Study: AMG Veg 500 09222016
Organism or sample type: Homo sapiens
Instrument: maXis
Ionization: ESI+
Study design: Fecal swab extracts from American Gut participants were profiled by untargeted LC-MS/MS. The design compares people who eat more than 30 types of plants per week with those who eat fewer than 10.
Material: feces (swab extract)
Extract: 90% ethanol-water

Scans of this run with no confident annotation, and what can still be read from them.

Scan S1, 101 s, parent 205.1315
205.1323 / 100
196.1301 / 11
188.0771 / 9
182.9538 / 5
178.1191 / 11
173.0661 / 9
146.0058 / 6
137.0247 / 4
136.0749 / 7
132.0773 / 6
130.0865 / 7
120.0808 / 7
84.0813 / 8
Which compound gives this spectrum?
The ion is C10H18N2NaO+. This scan alone may not settle the call.

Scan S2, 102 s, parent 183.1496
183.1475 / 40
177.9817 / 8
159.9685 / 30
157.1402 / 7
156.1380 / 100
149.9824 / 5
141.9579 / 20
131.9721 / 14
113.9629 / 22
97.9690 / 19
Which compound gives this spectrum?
Ion C10H19N2O+, likely [M+H]+ of C10H18N2O; structure open.

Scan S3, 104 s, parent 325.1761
307.1485 / 10
290.1377 / 8 "C16H20NO4+ (loss of H2O + NH3)"
283.0663 / 11
272.0500 / 8
266.1515 / 8
261.1434 / 8 "C11H21N2O5+ (loss of C5H4)"
260.1722 / 8
234.0475 / 8
223.1723 / 9
184.0943 / 17
183.0681 / 15
182.1078 / 8
182.0806 / 100 "C9H12NO3+"
173.0663 / 9
165.0758 / 15
164.0697 / 79 "C9H10NO2+"
147.1160 / 10 "C11H15+"
137.0793 / 13
136.0746 / 46 "C8H10NO+"
131.0494 / 12 "C9H7O+"
128.9640 / 7
126.0935 / 38
123.0664 / 10
102.9422 / 9
96.0799 / 10 "C6H10N+"
87.0457 / 9
85.0989 / 8
83.0852 / 22 "C6H11+"
Which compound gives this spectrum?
Best ion formula, uncertain: C16H25N2O5+. (p = 0.57)

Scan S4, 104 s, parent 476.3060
476.3050 / 27 "precursor"
466.1028 / 9
460.2816 / 18
459.2801 / 100 "C20H43O11+ (loss of NH3)"
403.1198 / 9
396.1886 / 9
379.0431 / 11
371.2216 / 18
323.1922 / 10
302.2051 / 9
287.1264 / 8
266.1239 / 10
265.1680 / 17
224.0354 / 11
221.1365 / 23
219.1086 / 9
203.1005 / 11
184.0899 / 11
183.1616 / 8
178.1151 / 11
177.1115 / 62 "C8H17O4+ (*CCOCCOCCOCCO)"
177.0457 / 10
168.0650 / 14 "C8H10NO3+"
149.9231 / 13
140.0769 / 10
133.0860 / 79 "C6H13O3+ (*CCOCCOCCO)"
89.0591 / 47 "C4H9O2+ (*CCOCCO)"
84.0799 / 8
Which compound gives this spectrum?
Likely decaethylene glycol, OCCOCCOCCOCCOCCOCCOCCOCCOCCOCCO (C20H42O11, [M+NH4]+). (p = 0.85).
Ranked candidates for C20H42O11 [M+NH4]+: decaethylene glycol, OCCOCCOCCOCCOCCOCCOCCOCCOCCOCCO 85%; COC(COCCOCCOCCOCCOCCOCCOCCOCCO)OC 3%; other 12%

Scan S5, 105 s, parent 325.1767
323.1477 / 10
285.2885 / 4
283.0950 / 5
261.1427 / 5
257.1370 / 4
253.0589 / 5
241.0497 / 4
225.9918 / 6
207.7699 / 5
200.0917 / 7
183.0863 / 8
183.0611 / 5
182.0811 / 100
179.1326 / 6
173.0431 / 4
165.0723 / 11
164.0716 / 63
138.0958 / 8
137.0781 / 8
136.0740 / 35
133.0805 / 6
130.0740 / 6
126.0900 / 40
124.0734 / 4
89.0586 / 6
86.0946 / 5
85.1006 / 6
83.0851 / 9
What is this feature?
Best ion formula, uncertain: C16H25N2O5+. The call may need more than this one scan.

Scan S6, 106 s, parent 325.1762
323.1945 / 6
292.1161 / 4
285.2787 / 7
269.1030 / 4
262.1534 / 4
261.1430 / 5
227.0350 / 4
223.0363 / 5
213.0593 / 6
201.0905 / 4 "C13H13O2+"
184.1076 / 7
183.0853 / 12
182.0810 / 100 "C9H12NO3+"
167.0900 / 5
165.0736 / 8
165.0504 / 6 "C4H9N2O5+"
164.0700 / 64 "C9H10NO2+"
136.0753 / 47 "C8H10NO+"
129.0849 / 4
127.0941 / 13
126.0922 / 39 "C7H12NO+"
122.0582 / 6
95.0849 / 5 "C7H11+"
85.0998 / 5
83.0850 / 9 "C6H11+"
Best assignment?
Best ion formula, uncertain: C16H25N2O5+. The call may need more than this one scan. (p = 0.69)

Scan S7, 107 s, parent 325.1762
321.0573 / 6
305.1339 / 6
289.1470 / 7
285.2776 / 13
267.2697 / 12
253.0403 / 6
226.9985 / 6
226.1252 / 10
217.1074 / 7 "C10H17O5+"
200.0939 / 9
184.0855 / 7
183.0850 / 10
182.0815 / 95 "C9H12NO3+"
181.0991 / 6
178.0852 / 6 "C10H12NO2+"
165.0814 / 10
164.0707 / 100 "C9H10NO2+"
139.0510 / 5 "C6H7N2O2+"
136.0774 / 55
133.0847 / 6
128.0669 / 6
127.0925 / 7
126.0909 / 39 "C7H12NO+"
124.0812 / 10
122.0615 / 8
120.0781 / 7
114.9910 / 6
83.0836 / 12
What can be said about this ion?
Best ion formula, uncertain: C16H25N2O5+. (p = 0.68)

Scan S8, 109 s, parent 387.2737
206.1330 / 11
205.1313 / 100 "C10H18N2NaO+"
178.1204 / 11 "C9H17NNaO+"
What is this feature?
Best ion formula, uncertain: C20H36N4NaO2+. This scan alone may not settle the call. (p = 0.74)

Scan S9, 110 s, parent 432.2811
432.2747 / 11
416.2570 / 14
415.2547 / 95 "C18H39O10+ (loss of NH3)"
371.2274 / 11 "C16H35O9+ (*OCCOCCOCCOCCOCCOCCOCCOCCO)"
327.1970 / 8
265.1680 / 5
239.1503 / 5
221.1409 / 8
178.1167 / 6
177.1123 / 56 "C8H17O4+ (*CCOCCOCCOCCO)"
133.0862 / 100 "C6H13O3+ (*CCOCCOCCO)"
89.0586 / 92
87.0436 / 6 "C4H7O2+"
Annotation?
Likely Nonaethylene glycol, OCCOCCOCCOCCOCCOCCOCCOCCOCCO (C18H38O10, [M+NH4]+). (p = 0.86).
Ranked candidates for C18H38O10 [M+NH4]+: Nonaethylene glycol, OCCOCCOCCOCCOCCOCCOCCOCCOCCO 86%; other 14%

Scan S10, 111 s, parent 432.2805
432.2800 / 11 "precursor"
416.2568 / 12
415.2555 / 73
371.2280 / 12 "C16H35O9+ (*OCCOCCOCCOCCOCCOCCOCCOCCO)"
327.1967 / 8
283.1760 / 5 "C12H27O7+ (*OCCOCCOCCOCCOCCOCCO)"
265.1585 / 4
239.1487 / 6 "C10H23O6+ (*OCCOCCOCCOCCOCCO)"
221.1392 / 17 "C10H21O5+ (*CCOCCOCCOCCOCCO)"
177.1121 / 61 "C8H17O4+ (*CCOCCOCCOCCO)"
133.0859 / 98 "C6H13O3+ (*CCOCCOCCO)"
131.0715 / 5
89.0597 / 100 "C4H9O2+ (*CCOCCO)"
What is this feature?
Likely Nonaethylene glycol, OCCOCCOCCOCCOCCOCCOCCOCCOCCO (C18H38O10, [M+NH4]+). (p = 0.86).
Ranked candidates for C18H38O10 [M+NH4]+: Nonaethylene glycol, OCCOCCOCCOCCOCCOCCOCCOCCOCCO 86%; other 14%

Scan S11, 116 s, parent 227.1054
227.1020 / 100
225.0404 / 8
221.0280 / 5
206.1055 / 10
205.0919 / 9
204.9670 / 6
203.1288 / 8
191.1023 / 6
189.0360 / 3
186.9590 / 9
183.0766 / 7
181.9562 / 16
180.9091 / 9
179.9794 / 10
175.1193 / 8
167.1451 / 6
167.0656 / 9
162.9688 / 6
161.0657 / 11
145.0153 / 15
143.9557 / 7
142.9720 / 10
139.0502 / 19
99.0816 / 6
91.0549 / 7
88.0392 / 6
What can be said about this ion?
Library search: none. Formula: undetermined.

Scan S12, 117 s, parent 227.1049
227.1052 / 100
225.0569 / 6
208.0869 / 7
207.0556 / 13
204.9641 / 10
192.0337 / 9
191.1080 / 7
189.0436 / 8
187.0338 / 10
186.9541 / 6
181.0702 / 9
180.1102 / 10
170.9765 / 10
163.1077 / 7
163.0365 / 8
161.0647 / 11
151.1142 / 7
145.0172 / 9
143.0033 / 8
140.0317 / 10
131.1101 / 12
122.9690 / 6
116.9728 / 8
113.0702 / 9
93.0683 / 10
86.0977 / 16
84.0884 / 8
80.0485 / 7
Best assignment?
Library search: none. Formula: undetermined. Fragments with one fitting formula: 163.1077 C6H15N2O3+.

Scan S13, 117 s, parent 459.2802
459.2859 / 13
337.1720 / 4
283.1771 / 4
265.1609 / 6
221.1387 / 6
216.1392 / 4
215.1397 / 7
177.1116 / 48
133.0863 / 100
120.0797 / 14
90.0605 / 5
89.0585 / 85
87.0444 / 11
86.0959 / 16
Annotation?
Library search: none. Formula: undetermined. Fragments with one fitting formula: 133.0863 C6H13O3+, 87.0444 C4H7O2+, 86.0959 C5H12N+. Possible markers: 133.0863 (polyethylene glycol unit), 86.0959 (leucine or isoleucine immonium).

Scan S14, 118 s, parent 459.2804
459.2836 / 8 "precursor"
415.2471 / 5
221.1391 / 11 "C10H21O5+"
177.1132 / 33
134.0897 / 10
133.0856 / 68 "C6H13O3+"
131.0691 / 7
89.0589 / 100 "C4H9O2+"
Identity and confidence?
Tentatively decaethylene glycol, OCCOCCOCCOCCOCCOCCOCCOCCOCCOCCO (C20H42O11, [M+H]+). This scan alone may not settle the call. (p = 0.69).
Ranked candidates for C20H42O11 [M+H]+: decaethylene glycol, OCCOCCOCCOCCOCCOCCOCCOCCOCCOCCO 69%; other 31%

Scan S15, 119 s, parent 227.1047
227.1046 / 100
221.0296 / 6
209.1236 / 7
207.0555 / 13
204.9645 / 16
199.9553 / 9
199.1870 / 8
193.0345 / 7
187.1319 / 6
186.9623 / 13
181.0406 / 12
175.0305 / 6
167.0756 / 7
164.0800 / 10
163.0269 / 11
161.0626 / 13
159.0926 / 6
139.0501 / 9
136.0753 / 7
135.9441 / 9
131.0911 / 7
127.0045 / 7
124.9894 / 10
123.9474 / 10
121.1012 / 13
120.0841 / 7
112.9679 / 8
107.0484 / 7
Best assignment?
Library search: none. Formula: undetermined. Fragments with one fitting formula: 121.1012 C9H13+.

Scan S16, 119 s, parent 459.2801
459.2818 / 8 "precursor"
357.2316 / 4
339.1076 / 4
327.1933 / 5
279.1713 / 10
239.1512 / 4
231.1704 / 4
229.1546 / 5
221.1369 / 9
177.1123 / 32 "C8H17O4+"
175.0965 / 8 "C8H15O4+"
133.0857 / 100 "C6H13O3+"
131.0690 / 6
129.1062 / 5
120.0838 / 6
107.0701 / 5 "C4H11O3+"
91.0736 / 5
89.0584 / 94
87.0436 / 10 "C4H7O2+"
86.0960 / 5
Annotation?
Tentatively decaethylene glycol, OCCOCCOCCOCCOCCOCCOCCOCCOCCOCCO (C20H42O11, [M+H]+). This scan alone may not settle the call. (p = 0.69).
Ranked candidates for C20H42O11 [M+H]+: decaethylene glycol, OCCOCCOCCOCCOCCOCCOCCOCCOCCOCCO 69%; other 31%

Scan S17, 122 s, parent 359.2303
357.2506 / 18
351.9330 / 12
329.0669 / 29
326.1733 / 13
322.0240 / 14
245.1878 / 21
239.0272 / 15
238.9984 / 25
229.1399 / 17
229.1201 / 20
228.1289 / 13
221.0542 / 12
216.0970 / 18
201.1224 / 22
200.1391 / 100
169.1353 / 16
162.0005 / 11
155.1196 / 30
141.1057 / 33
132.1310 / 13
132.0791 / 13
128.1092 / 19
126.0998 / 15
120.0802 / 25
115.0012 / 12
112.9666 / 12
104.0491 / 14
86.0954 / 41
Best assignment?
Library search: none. Formula: undetermined. Fragments with one fitting formula: 120.0802 C8H10N+, 104.0491 C7H6N+. Possible markers: 120.0802 (phenylalanine immonium).

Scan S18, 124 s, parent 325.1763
200.0924 / 7 "C9H14NO4+"
183.0863 / 26
182.0811 / 80 "C9H12NO3+"
181.0966 / 14 "C9H13N2O2+"
165.0704 / 12 "C13H9+"
164.0712 / 99 "C9H10NO2+"
163.0864 / 5 "C9H11N2O+"
150.0571 / 5
138.0894 / 7
137.0779 / 4
136.0758 / 100 "C8H10NO+"
127.0947 / 8
126.0902 / 49 "C7H12NO+"
124.0722 / 4
83.0842 / 13
Best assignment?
Best ion formula, uncertain: C16H25N2O5+. The call may need more than this one scan. (p = 0.72)

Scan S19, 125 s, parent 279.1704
272.9636 / 7
271.2063 / 7
262.1492 / 8
262.0161 / 6
248.0246 / 6
247.1514 / 10
240.2430 / 6
236.9831 / 6
223.0337 / 7
210.1013 / 9
166.0878 / 10
160.9905 / 6
159.0495 / 7
157.1225 / 7 "C9H17O2+"
151.9910 / 7
137.0207 / 7
136.0748 / 12 "C8H10NO+"
133.1561 / 6
132.1020 / 18 "C6H14NO2+"
132.0496 / 7
131.0885 / 10
121.0834 / 15
120.0808 / 100 "C8H10N+"
115.0517 / 9
103.0540 / 6 "C8H7+"
95.0848 / 9 "C7H11+"
93.0708 / 7
86.0953 / 38
Best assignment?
Ion C15H23N2O3+, likely [M+H]+ of C15H22N2O3; structure open. (p = 0.81)
